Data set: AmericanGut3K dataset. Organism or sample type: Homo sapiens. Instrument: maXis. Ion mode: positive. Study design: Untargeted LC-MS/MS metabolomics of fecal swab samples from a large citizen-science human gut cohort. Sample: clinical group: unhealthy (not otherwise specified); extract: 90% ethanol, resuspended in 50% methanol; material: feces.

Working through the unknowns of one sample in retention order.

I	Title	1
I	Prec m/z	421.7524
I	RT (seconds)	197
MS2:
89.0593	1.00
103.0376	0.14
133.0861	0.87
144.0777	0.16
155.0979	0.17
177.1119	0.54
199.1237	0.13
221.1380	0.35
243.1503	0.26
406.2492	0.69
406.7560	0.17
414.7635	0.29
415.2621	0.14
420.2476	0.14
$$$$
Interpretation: Fragments with one fitting formula: 133.0861 C6H13O3+, 89.0593 C4H9O2+.

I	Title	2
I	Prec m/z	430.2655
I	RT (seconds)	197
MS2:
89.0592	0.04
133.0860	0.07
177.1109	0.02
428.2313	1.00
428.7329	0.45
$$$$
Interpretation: Best ion formula, uncertain: C18H40NO10+. Much of the strong signal is not assigned to this ion.

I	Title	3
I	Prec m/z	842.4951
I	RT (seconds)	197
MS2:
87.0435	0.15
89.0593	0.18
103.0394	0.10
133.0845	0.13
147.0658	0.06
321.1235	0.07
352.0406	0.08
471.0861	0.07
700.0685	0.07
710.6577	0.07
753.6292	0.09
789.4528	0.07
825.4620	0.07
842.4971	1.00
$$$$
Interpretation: Best ion formula, uncertain: C36H76NO20+. This ion alone may not settle the call.
